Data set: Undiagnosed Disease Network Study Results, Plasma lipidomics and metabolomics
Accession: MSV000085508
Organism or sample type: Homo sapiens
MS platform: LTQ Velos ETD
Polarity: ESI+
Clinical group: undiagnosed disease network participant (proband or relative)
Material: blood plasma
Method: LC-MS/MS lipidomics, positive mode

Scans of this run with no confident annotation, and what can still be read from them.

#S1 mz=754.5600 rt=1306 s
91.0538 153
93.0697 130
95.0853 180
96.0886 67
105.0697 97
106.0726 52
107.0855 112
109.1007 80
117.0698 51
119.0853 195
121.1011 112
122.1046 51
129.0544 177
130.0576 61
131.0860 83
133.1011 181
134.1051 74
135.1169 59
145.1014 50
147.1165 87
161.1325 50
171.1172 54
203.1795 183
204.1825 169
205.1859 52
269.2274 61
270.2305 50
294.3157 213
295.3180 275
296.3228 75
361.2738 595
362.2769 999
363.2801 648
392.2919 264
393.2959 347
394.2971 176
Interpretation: Fragments with one fitting formula: 171.1172 C13H15+, 147.1165 C11H15+, 145.1014 C11H13+, 135.1169 C10H15+, 133.1011 C10H13+, 131.0860 C10H11+, 129.0544 C6H9O3+, 121.1011 C9H13+, 119.0853 C9H11+, 117.0698 C9H9+, 109.1007 C8H13+, 107.0855 C8H11+, 105.0697 C8H9+, 95.0853 C7H11+, 93.0697 C7H9+, 91.0538 C7H7+. Often a marker: 91.0538 (benzyl or tropylium); isomers are possible. No formula scored well. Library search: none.

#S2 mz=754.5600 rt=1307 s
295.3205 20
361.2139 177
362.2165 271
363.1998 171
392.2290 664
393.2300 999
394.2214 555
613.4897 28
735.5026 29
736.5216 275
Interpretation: Ranked ion formulas (unconfirmed): C39H81NO10P+, score 0.10. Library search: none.

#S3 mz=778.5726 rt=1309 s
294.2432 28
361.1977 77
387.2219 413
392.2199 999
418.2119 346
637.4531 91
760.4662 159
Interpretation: The ion is C45H81NO7P+. Class: Glycerophospholipids. This scan alone may not settle the call.
Peaks:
  392.2199: C18H35NO6P+
  418.2119: C20H35O7P+•

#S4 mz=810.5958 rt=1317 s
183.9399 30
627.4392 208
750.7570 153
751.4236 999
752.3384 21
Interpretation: Tentative composition C44H86NNaO8P+. This scan alone may not settle the call. Much of the strong signal is not assigned to this ion.

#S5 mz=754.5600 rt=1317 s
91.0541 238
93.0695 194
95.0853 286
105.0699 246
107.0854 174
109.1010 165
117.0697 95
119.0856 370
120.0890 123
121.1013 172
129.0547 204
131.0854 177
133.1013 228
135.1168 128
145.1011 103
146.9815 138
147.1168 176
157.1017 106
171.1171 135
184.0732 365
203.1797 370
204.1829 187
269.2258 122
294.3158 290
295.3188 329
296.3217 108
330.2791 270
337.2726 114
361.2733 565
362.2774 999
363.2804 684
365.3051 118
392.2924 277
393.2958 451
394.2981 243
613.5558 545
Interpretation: Fragments with one fitting formula: 171.1171 C13H15+, 157.1017 C12H13+, 147.1168 C11H15+, 145.1011 C11H13+, 135.1168 C10H15+, 133.1013 C10H13+, 131.0854 C10H11+, 129.0547 C6H9O3+, 121.1013 C9H13+, 119.0856 C9H11+, 117.0697 C9H9+, 109.1010 C8H13+, 107.0854 C8H11+, 105.0699 C8H9+, 95.0853 C7H11+, 93.0695 C7H9+, 91.0541 C7H7+. Often a marker: 91.0541 (benzyl or tropylium); isomers are possible. No formula scored well. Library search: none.

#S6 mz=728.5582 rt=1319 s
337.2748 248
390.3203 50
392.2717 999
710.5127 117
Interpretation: Tentative composition C41H79NO7P+. Class: Glycerophospholipids.
Peaks:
  337.2748: C21H37O3+

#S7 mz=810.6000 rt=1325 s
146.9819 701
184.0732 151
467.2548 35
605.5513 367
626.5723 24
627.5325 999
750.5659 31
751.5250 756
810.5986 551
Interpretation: Tentative composition C44H86NNaO8P+. This scan alone may not settle the call.
Peaks:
  146.9819: C2H5NaO4P+
  605.5513: C39H73O4+
  751.5250: C41H77NaO8P+
  810.5986: C44H86NNaO8P+ (precursor)

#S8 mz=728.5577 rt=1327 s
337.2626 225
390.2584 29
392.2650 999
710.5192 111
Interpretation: The ion is C41H79NO7P+. This scan alone may not settle the call.
